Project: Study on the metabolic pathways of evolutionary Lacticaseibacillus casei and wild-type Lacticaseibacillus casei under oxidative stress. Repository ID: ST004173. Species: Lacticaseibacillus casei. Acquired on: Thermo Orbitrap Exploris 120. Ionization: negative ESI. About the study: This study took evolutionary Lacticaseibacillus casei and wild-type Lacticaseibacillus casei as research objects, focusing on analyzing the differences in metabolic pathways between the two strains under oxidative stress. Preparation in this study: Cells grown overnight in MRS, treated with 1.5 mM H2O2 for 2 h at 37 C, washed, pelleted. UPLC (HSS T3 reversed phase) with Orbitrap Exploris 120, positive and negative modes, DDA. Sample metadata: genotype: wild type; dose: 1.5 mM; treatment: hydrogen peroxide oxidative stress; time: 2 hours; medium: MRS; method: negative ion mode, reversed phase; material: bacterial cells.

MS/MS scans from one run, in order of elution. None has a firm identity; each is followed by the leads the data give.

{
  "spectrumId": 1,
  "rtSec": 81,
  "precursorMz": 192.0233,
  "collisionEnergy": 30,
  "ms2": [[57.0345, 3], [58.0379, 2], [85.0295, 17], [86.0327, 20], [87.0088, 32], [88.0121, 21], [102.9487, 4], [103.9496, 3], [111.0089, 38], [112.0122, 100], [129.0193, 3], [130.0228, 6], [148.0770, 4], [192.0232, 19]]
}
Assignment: The ion is C6H7O7-. The selected precursor is its M+1 isotope peak.

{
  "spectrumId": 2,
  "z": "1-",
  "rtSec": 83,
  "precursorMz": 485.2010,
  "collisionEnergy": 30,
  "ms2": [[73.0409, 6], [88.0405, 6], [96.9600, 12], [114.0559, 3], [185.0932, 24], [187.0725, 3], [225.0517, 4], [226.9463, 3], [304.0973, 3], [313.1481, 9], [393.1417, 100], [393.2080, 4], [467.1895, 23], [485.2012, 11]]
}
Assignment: Neutral losses: H2O to 467.1895. Small ions: 88.0405 C3H6NO2-, 73.0409 C2H5N2O-.

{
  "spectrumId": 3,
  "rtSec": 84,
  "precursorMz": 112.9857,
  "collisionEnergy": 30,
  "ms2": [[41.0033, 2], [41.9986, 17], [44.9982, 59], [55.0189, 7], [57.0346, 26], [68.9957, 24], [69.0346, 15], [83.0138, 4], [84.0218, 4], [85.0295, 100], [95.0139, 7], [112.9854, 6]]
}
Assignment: Best ion formula, uncertain: C2F3O2-. Some main peaks are unassigned, so the spectrum may be mixed. The spectrum may be mixed.

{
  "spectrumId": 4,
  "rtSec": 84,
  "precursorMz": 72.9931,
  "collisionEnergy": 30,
  "ms2": [[42.9781, 3], [44.9982, 19, "CHO2-"], [45.5716, 2], [54.4427, 2], [72.9931, 100, "C2HO3- precursor"]]
}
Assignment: The ion is C2HO3-. Estimated probability 1.00.
Structure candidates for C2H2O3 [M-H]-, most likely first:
- glyoxylate, O=CC(=O)O: 11%
- none of these: 89%

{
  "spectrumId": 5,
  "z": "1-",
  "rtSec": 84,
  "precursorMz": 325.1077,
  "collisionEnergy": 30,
  "ms2": [[78.9589, 1], [111.0198, 1, "C4H3N2O2-"], [124.0074, 3, "C2H6NO3S- taurine"], [178.9200, 1], [195.0446, 2, "C5H11N2O4S- (*NCCC(=O)NCCS(=O)(=O)O)"], [214.9336, 1], [223.0398, 3, "C6H11N2O5S- (*C(=O)NCCC(=O)NCCS(=O)(=O)O)"], [325.1076, 100, "C11H21N2O7S- precursor"]]
}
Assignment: Likely CC(C)(CO)C(O)C(=O)NCCC(=O)NCCS(=O)(=O)O (C11H22N2O7S, [M-H]-). Estimated probability 0.78.
Structure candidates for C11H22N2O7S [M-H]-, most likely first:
- CC(C)(CO)C(O)C(=O)NCCC(=O)NCCS(=O)(=O)O: 78%
- none of these: 22%

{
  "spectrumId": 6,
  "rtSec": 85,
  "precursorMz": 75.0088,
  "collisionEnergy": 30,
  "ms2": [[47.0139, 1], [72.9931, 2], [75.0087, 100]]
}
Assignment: The ion is C2H3O3-. May be an in-source fragment.

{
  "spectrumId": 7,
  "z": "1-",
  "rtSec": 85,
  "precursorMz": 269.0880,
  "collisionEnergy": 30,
  "ms2": [[59.0138, 2], [89.0244, 100, "C3H5O3-"]]
}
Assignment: The ion is C9H17O9-. Estimated probability 0.99.

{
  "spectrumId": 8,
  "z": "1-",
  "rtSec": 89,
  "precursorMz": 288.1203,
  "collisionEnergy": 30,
  "ms2": [[74.0248, 7, "C2H4NO2-"], [83.0252, 4], [104.0356, 3], [116.0720, 7, "C5H10NO2-"], [124.0770, 4], [127.0515, 3], [155.0828, 5, "C7H11N2O2-"], [183.1140, 2], [209.0929, 8, "C10H13N2O3-"], [214.1565, 5], [226.1555, 6], [253.0831, 100, "C11H13N2O5-"], [258.1459, 12], [270.1097, 10, "C11H16N3O5-"]]
}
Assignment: Tentatively Asp-Gly-Val, CC(C)C(NC(=O)CNC(=O)C(N)CC(=O)O)C(=O)O or a related isomer (C11H19N3O6, [M-H]-). Class: Polypeptides. Estimated probability 0.66.
Structure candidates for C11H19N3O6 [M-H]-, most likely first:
- Asp-Gly-Val, CC(C)C(NC(=O)CNC(=O)C(N)CC(=O)O)C(=O)O: 66%
- none of these: 34%

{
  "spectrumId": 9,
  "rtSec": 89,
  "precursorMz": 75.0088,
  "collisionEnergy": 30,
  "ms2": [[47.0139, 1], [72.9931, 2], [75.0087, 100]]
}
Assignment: The ion is C2H3O3-. May be an in-source fragment.

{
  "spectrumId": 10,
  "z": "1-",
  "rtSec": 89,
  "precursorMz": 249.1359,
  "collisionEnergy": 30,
  "ms2": [[67.0302, 16, "C3H3N2-"], [93.0462, 4], [155.0829, 2], [168.0906, 5], [169.0984, 100, "C8H13N2O2-"], [181.0978, 8, "C9H13N2O2-"], [188.1191, 2], [206.1309, 9, "C11H16N3O-"], [231.1259, 4], [249.1359, 42, "C12H17N4O2- precursor"]]
}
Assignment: Tentatively Cyclo(histidyl-leucyl), CC(C)CC1NC(=O)C(Cc2cnc[nH]2)NC1=O or a related isomer (C12H18N4O2, [M-H]-). Estimated probability 0.66.
Structure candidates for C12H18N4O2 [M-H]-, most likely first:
- Cyclo(histidyl-leucyl), CC(C)CC1NC(=O)C(Cc2cnc[nH]2)NC1=O: 66%
- none of these: 34%

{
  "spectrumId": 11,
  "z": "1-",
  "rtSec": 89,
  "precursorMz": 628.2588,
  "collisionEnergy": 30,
  "ms2": [[74.0250, 4], [128.0352, 6, "C5H6NO3-"], [185.0567, 9, "C7H9N2O4-"], [228.0992, 10, "C9H14N3O4-"], [355.1249, 6, "C13H23O11-"], [372.1534, 5, "C14H22N5O7-"], [398.1680, 46], [412.1462, 3], [465.2126, 4], [509.2006, 19, "C21H29N6O9-"], [566.2228, 8, "C23H32N7O10-"], [584.2327, 100, "C23H34N7O11-"], [585.2380, 5], [628.2599, 16, "C25H38N7O12- precursor"]]
}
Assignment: Ion C25H38N7O12-, likely [M-H]- of C25H39N7O12; structure open. Estimated probability 0.89.

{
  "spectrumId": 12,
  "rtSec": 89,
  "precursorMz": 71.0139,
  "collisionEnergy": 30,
  "ms2": [[41.0032, 31, "C2HO-"], [43.0190, 12, "C2H3O-"], [53.7731, 3], [54.1336, 3], [62.2238, 4], [64.8990, 4], [71.0138, 100, "C3H3O2- precursor"]]
}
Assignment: Ion C3H3O2-, likely [M-H]- of C3H4O2; structure open. Estimated probability 0.99.
Structure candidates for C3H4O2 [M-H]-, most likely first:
- Acrylic acid, C=CC(=O)O: 4%
- 2H-oxet-3-ol, OC1=COC1: 4%
- oxiren-2-ylmethanol, OCC1=CO1: 4%
- beta-propiolactone, O=C1CCO1: 3%
- none of these: 85%

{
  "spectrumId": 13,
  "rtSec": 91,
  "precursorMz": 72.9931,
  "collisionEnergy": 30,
  "ms2": [[44.9982, 17, "CHO2-"], [69.2972, 2], [72.9931, 100, "C2HO3- precursor"]]
}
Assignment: Ion C2HO3-, likely [M-H]- of C2H2O3; structure open. A better scan would help confirm this. Estimated probability 0.71.
Structure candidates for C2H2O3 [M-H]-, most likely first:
- glyoxylate, O=CC(=O)O: 38%
- 3-hydroxyoxiran-2-one, O=C1OC1O: 4%
- 2,4-dioxabicyclo[1.1.0]butan-1-ol, OC12OC1O2: 4%
- none of these: 54%

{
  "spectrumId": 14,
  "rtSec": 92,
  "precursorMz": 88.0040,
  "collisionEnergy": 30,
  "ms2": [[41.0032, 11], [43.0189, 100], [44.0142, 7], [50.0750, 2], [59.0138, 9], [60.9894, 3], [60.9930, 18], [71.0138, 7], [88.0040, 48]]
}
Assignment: The ion is C2H2NO3-.

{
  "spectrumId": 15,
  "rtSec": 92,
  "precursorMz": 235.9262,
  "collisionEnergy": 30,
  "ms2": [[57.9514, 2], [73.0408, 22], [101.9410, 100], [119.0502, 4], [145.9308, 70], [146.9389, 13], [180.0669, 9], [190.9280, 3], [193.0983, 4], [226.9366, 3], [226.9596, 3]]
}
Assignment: Reads as inorganic or metal-containing ion. Estimated probability 0.80.

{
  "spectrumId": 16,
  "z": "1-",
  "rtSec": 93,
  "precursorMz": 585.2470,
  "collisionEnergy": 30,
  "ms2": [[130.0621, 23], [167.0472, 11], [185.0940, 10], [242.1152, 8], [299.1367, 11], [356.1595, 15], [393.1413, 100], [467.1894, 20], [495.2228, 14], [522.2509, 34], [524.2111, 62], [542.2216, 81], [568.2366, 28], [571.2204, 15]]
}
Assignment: No confident match or formula.

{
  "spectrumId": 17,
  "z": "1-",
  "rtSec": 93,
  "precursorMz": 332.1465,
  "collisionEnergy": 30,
  "ms2": [[88.0407, 13, "C3H6NO2-"], [104.0355, 16, "C3H6NO3-"], [115.0039, 30, "C4H3O4-"], [116.0718, 37, "C5H10NO2-"], [128.0355, 100, "C5H6NO3-"], [132.0308, 14, "C4H6NO4-"], [183.1142, 16, "C9H15N2O2-"], [185.0576, 20, "C7H9N2O4-"], [186.1251, 31, "C8H16N3O2-"], [215.0678, 27, "C8H11N2O5-"], [216.1360, 28, "C9H18N3O3-"], [227.1042, 30, "C10H15N2O4-"], [284.1262, 17, "C12H18N3O5-"], [332.1465, 36, "C13H22N3O7- precursor"]]
}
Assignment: Tentatively Ser-Glu-Val, CC(C)C(NC(=O)C(CCC(=O)O)NC(=O)C(N)CO)C(=O)O or a related isomer (C13H23N3O7, [M-H]-). Estimated probability 0.51.
Structure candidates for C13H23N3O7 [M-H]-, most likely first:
- Ser-Glu-Val, CC(C)C(NC(=O)C(CCC(=O)O)NC(=O)C(N)CO)C(=O)O: 37%
- Val-Glu-Ser, CC(C)C(N)C(=O)NC(CCC(=O)O)C(=O)NC(CO)C(=O)O: 4%
- none of these: 59%

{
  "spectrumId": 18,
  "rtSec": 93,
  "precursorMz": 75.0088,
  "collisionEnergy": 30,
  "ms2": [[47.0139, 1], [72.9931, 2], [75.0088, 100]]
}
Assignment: The ion is C2H3O3-. May be an in-source fragment.

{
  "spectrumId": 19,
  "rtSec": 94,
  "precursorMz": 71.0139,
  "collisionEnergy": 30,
  "ms2": [[40.1283, 4], [40.8810, 4], [41.0033, 27, "C2HO-"], [43.0189, 18, "C2H3O-"], [48.7270, 3], [55.5261, 4], [71.0139, 100, "C3H3O2- precursor"]]
}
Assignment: Ion C3H3O2-, likely [M-H]- of C3H4O2; structure open. Estimated probability 0.95.
Structure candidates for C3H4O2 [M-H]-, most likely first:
- Acrylic acid, C=CC(=O)O: 36%
- none of these: 64%

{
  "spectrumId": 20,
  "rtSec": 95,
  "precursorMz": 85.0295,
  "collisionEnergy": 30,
  "ms2": [[49.5710, 4], [57.0346, 12, "C3H5O-"], [85.0295, 100, "C4H5O2- precursor"]]
}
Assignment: Ion C4H5O2-, likely [M-H]- of C4H6O2; structure open. A better scan would help confirm this. Estimated probability 0.90.
Structure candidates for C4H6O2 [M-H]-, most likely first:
- Methacrylic acid, C=C(C)C(=O)O: 35%
- 5-oxabicyclo[2.1.0]pentan-1-ol, OC12CCC1O2: 13%
- cyclobut-2-ene-1,2-diol, OC1=CCC1O: 7%
- none of these: 45%

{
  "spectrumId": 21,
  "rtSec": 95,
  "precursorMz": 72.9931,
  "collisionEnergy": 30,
  "ms2": [[44.9982, 18, "CHO2-"], [55.9286, 2], [57.0700, 2], [61.6700, 2], [72.9931, 100, "C2HO3- precursor"]]
}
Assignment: The ion is C2HO3-. Estimated probability 1.00.
Structure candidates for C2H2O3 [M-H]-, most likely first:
- glyoxylate, O=CC(=O)O: 24%
- none of these: 76%

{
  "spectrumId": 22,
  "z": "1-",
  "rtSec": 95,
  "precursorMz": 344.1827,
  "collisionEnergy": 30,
  "ms2": [[102.0559, 26, "C4H8NO2-"], [114.0199, 13, "C4H4NO3-"], [116.0718, 13, "C5H10NO2-"], [128.0354, 100, "C5H6NO3-"], [146.0462, 30, "C5H8NO4-"], [150.0421, 25], [197.1299, 20, "C10H17N2O2-"], [215.1403, 63, "C10H19N2O3-"], [228.1726, 13, "C11H22N3O2-"], [229.1754, 14], [256.2039, 10, "C13H26N3O2-"], [298.0495, 20], [300.1930, 46, "C14H26N3O4-"], [344.1823, 69, "C15H26N3O6- precursor"]]
}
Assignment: Best ion formula, uncertain: C15H26N3O6-. Estimated probability 0.51.

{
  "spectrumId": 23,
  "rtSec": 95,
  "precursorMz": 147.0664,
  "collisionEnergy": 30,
  "ms2": [[44.9982, 4, "CHO2-"], [57.0345, 9, "C3H5O-"], [58.9589, 23], [59.0138, 6, "C2H3O2-"], [71.0503, 7, "C4H7O-"], [85.0295, 33, "C4H5O2-"], [89.0244, 2], [99.0087, 2], [100.9332, 2], [101.0610, 3, "C5H9O2-"], [102.9488, 50], [103.0401, 34, "C4H7O3-"], [129.0193, 1], [147.0663, 100, "C6H11O4- precursor"]]
}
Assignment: The ion is C6H11O4-. Estimated probability 0.98. The spectrum may be mixed.

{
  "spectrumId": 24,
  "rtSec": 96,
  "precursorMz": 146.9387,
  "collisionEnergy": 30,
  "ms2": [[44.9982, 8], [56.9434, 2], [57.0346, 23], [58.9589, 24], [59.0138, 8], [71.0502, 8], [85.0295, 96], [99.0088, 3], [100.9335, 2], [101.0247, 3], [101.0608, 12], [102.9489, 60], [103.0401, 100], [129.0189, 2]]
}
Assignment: Likely iron adduct ion: FeC2H3O4-. A better scan would help confirm this. Estimated probability 0.95. The spectrum may be mixed.

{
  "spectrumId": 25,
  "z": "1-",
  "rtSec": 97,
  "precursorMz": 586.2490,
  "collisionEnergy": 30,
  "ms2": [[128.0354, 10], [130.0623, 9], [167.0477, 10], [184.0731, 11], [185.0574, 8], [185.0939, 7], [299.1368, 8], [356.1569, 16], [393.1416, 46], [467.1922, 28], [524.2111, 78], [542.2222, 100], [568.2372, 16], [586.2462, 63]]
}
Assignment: Neutral losses: H2O to 568.2372. Small ions: 128.0354 C5H6NO3-.

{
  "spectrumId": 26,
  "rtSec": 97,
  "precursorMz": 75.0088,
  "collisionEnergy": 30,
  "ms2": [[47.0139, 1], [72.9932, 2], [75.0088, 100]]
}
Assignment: The ion is C2H3O3-. May be an in-source fragment.

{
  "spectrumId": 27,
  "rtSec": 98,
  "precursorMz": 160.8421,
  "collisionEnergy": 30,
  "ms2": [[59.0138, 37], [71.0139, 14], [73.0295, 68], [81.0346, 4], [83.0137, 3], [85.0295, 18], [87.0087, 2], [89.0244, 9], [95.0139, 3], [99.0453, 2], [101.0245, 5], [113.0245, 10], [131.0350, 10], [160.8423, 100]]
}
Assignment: No confident match or formula. The spectrum may be mixed.

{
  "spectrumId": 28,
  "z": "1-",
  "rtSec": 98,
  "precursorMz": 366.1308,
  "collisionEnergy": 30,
  "ms2": [[74.0250, 13, "C2H4NO2-"], [102.0563, 22, "C4H8NO2-"], [113.0355, 27, "C4H5N2O2-"], [128.0354, 100, "C5H6NO3-"], [146.0459, 39, "C5H8NO4-"], [167.0472, 7, "C7H7N2O3-"], [204.1038, 5, "C12H14NO2-"], [216.0992, 10, "C8H14N3O4-"], [219.0780, 19, "C11H11N2O3-"], [226.9450, 9], [237.0884, 93, "C11H13N2O4-"], [273.0882, 36, "C14H13N2O4-"], [322.1409, 34, "C15H20N3O5-"], [366.1313, 30, "C16H20N3O7- precursor"]]
}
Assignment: Tentatively Gly-Tyr-Glu, NCC(=O)NC(Cc1ccc(O)cc1)C(=O)NC(CCC(=O)O)C(=O)O or a related isomer (C16H21N3O7, [M-H]-). Estimated probability 0.64.
Structure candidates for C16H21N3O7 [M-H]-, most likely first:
- Gly-Tyr-Glu, NCC(=O)NC(Cc1ccc(O)cc1)C(=O)NC(CCC(=O)O)C(=O)O: 64%
- none of these: 36%

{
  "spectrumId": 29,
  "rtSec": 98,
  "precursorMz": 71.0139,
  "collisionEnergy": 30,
  "ms2": [[41.0032, 19, "C2HO-"], [43.0190, 17, "C2H3O-"], [45.6988, 4], [46.1816, 4], [64.2966, 4], [65.0821, 4], [71.0139, 100, "C3H3O2- precursor"]]
}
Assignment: The ion is C3H3O2-. Estimated probability 1.00.
Structure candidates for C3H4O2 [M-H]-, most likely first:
- Acrylic acid, C=CC(=O)O: 17%
- none of these: 83%
